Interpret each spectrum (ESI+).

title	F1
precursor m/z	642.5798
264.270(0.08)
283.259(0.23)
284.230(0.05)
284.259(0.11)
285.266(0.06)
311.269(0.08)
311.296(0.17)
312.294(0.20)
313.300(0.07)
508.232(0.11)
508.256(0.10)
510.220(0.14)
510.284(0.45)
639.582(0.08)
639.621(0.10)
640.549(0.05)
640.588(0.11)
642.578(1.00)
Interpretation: Tentative composition C42H76NO3+. A better scan would help confirm this. Retention 10.6 min.

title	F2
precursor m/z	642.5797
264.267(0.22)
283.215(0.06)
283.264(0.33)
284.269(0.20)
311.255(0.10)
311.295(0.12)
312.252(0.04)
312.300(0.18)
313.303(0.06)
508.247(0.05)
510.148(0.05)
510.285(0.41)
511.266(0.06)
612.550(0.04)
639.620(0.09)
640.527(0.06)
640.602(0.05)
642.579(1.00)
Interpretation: Tentative composition C42H76NO3+. A better scan would help confirm this. Retention 10.6 min.

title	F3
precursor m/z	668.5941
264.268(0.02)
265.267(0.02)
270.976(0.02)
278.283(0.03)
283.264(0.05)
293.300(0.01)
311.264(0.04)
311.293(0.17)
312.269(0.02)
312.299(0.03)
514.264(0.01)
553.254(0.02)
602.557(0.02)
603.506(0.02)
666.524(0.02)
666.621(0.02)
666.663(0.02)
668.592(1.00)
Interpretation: Tentative composition C44H78NO3+. A better scan would help confirm this. Retention 10.7 min.

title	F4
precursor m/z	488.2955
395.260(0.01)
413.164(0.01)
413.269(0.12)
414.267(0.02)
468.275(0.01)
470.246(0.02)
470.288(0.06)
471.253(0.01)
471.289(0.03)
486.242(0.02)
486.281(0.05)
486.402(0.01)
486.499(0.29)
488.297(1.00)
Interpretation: Tentative composition C26H43NNaO6+. Retention 10.7 min.

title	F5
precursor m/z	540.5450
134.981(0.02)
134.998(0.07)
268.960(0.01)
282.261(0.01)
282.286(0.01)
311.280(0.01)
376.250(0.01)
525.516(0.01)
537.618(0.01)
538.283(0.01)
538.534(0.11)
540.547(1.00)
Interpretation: Reads as inorganic or metal-containing ion. A better scan would help confirm this. Confidence 0.75. Retention 10.8 min.

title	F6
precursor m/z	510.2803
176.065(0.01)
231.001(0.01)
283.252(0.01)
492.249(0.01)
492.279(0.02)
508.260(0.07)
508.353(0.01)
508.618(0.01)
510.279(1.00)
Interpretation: Candidate ion formulas, none certain: C23H45NO9P+ 0.11. Retention 10.8 min.

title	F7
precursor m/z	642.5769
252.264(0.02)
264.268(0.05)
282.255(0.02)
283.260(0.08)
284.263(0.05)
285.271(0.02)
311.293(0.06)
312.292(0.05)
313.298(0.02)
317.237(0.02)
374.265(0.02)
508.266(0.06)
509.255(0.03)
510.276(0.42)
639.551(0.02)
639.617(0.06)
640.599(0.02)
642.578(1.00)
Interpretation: Tentative composition C42H76NO3+. A better scan would help confirm this. Retention 10.8 min.

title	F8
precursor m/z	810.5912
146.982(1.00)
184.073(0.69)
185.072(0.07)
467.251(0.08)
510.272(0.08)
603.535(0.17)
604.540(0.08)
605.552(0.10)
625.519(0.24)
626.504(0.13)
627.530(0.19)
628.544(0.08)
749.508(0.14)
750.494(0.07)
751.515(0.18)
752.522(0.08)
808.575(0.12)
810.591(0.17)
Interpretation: A weak lead: PC 38:4, C46H84NO8P, [M+H]+. A better scan would help confirm this. Confidence 0.66. Retention 10.8 min.
Peaks: 810.591 C46H85NO8P+ (precursor); 752.522 C42H75NO8P+ (loss of C4H10); 627.530 C41H71O4+; 625.519 C41H69O4+; 605.552 C39H73O4+; 603.535 C39H71O4+; 467.251 C25H40O6P+; 146.982 C4H4O4P+

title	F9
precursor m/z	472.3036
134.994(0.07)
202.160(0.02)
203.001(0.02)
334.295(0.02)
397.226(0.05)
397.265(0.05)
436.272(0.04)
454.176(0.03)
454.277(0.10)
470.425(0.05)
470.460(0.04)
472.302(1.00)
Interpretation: Tentative composition C26H43NNaO5+. A better scan would help confirm this. Retention 10.8 min.

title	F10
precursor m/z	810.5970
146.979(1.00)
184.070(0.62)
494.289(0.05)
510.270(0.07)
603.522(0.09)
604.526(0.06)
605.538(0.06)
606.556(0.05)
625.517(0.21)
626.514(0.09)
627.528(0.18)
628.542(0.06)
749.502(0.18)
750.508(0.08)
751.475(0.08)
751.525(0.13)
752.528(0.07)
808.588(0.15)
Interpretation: The ion is C46H85NO8P+. A better scan would help confirm this. Retention 10.9 min.

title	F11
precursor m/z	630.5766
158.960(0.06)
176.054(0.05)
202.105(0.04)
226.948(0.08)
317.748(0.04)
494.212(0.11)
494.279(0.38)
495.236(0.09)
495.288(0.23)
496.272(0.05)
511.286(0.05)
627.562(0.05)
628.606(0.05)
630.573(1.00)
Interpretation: Tentative composition C39H77NNaO3+. A better scan would help confirm this. Retention 10.9 min.

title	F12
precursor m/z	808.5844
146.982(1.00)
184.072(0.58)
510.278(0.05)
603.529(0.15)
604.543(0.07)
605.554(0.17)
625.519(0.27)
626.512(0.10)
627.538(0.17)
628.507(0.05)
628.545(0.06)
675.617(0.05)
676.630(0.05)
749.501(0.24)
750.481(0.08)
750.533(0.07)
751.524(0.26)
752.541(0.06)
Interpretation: Probably PC 38:5, C46H82NO8P, as [M+H]+. Confidence 0.76. Retention 11.0 min.
Peaks: 751.524 C43H76O8P+ (loss of C3H7N); 750.533 C43H77NO7P+ (loss of C3H6O); 749.501 C43H74O8P+ (loss of C3H9N); 625.519 C41H69O4+; 605.554 C36H78O4P+; 603.529 C39H71O4+; 184.072 C5H15NO4P+; 146.982 C4H4O4P+

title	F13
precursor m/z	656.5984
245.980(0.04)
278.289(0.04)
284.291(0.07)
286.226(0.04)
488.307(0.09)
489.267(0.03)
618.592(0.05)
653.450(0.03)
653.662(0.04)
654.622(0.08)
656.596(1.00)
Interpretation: Tentative composition C41H79NNaO3+. Another ion of the same compound would help confirm this. Retention 11.0 min.

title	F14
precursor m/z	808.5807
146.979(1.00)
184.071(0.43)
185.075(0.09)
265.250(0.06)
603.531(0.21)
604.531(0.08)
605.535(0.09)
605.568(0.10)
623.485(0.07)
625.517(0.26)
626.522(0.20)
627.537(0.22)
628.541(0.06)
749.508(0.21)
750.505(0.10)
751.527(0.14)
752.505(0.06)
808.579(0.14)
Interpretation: The ion is C46H83NO8P+. Class: Glycerophospholipids. Confidence 0.93. Retention 11.0 min.
Peaks: 808.579 C46H83NO8P+ (precursor); 751.527 C43H76O8P+ (loss of C3H7N); 750.505 C42H73NO8P+ (loss of C4H10); 749.508 C43H74O8P+ (loss of C3H9N); 603.531 C39H71O4+; 265.250 C18H33O+; 184.071 C5H15NO4P+

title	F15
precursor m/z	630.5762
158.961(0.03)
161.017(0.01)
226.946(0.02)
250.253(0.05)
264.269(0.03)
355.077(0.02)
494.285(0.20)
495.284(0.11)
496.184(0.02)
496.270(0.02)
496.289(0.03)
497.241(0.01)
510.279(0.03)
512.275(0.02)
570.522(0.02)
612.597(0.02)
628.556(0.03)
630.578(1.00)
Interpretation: Tentative composition C39H77NNaO3+. A better scan would help confirm this. Retention 11.0 min.

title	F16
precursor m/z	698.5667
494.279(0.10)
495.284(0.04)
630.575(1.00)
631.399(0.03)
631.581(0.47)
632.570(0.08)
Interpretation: Reads as inorganic or metal-containing ion. Confidence 0.80. Retention 11.1 min.

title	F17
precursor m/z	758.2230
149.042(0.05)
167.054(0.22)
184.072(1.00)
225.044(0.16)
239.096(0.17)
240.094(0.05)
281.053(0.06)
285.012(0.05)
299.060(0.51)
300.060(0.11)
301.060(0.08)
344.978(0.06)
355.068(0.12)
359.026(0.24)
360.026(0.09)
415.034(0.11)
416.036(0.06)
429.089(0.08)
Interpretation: Reads as siloxane background ion. Confidence 0.95. Retention 11.2 min.

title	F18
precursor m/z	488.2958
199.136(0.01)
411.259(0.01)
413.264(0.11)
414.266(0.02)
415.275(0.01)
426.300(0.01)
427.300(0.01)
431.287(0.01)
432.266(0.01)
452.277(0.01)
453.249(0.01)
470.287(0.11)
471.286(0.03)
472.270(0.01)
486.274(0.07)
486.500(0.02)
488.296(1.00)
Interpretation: Likely glycocholic acid, CC(CCC(=O)NCC(=O)O)C1CCC2C3C(O)CC4CC(O)CCC4(C)C3CC(O)C12C or a close isomer (C26H43NO6, [M+Na]+). Class: Steroids and steroid derivatives. Confidence 0.77. Retention 11.2 min.
Peaks: 488.296 C26H43NNaO6+ (precursor); 470.287 C26H41NNaO5+ (loss of H2O); 432.266 C23H39NNaO5+ (loss of C3H4O); 413.264 C24H38NaO4+ (loss of C2H5NO2)
Structure candidates for C26H43NO6 [M+Na]+, most likely first: glycocholic acid, CC(CCC(=O)NCC(=O)O)C1CCC2C3C(O)CC4CC(O)CCC4(C)C3CC(O)C12C: 18%; CC(CCC(=O)NCC(=O)O)C1CCC2C3CC(O)C4CC(O)CCC4(C)C3CC(O)C12C: 11%; CC(CCC(=O)NCC(=O)O)C1CCC2C3(O)CCC4CC(O)CCC4(C)C3CC(O)C12C: 5%; not listed: 66%

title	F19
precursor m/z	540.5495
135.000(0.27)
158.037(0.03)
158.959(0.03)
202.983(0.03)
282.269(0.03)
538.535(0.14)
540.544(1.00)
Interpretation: Reads as inorganic or metal-containing ion. A better scan would help confirm this. Confidence 0.75. Retention 11.3 min.

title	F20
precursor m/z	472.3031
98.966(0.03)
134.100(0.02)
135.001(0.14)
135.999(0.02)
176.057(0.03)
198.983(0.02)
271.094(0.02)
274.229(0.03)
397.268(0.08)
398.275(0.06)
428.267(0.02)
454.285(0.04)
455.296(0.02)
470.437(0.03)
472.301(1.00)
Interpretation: Tentative composition C26H43NNaO5+. Retention 11.4 min.

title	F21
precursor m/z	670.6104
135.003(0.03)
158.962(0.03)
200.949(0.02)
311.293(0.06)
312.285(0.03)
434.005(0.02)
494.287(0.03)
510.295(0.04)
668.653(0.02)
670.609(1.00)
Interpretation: Tentative composition C44H80NO3+. A better scan would help confirm this. Retention 11.4 min.

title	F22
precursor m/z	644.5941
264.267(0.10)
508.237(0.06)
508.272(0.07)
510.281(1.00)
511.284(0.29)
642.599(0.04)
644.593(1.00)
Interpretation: Tentative composition C40H79NNaO3+. Another ion of the same compound would help confirm this. Some main peaks are unassigned, so the spectrum may be mixed. Retention 11.4 min.

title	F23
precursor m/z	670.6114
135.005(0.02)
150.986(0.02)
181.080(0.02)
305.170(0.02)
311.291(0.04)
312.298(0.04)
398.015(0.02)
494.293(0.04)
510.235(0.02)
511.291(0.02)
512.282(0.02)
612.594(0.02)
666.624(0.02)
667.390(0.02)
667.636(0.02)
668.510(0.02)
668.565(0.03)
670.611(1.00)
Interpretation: Tentative composition C44H80NO3+. A better scan would help confirm this. Retention 11.4 min.

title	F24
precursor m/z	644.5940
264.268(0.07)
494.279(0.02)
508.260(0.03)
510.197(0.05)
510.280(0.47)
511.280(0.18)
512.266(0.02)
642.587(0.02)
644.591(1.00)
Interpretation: Tentative composition C40H79NNaO3+. Another ion of the same compound would help confirm this. Retention 11.4 min.

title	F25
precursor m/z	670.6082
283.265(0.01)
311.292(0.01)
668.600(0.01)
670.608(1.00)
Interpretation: Tentative composition C44H80NO3+. A better scan would help confirm this. Retention 11.4 min.

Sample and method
Source given for the study: animalia
Instrument: maXis
Preparation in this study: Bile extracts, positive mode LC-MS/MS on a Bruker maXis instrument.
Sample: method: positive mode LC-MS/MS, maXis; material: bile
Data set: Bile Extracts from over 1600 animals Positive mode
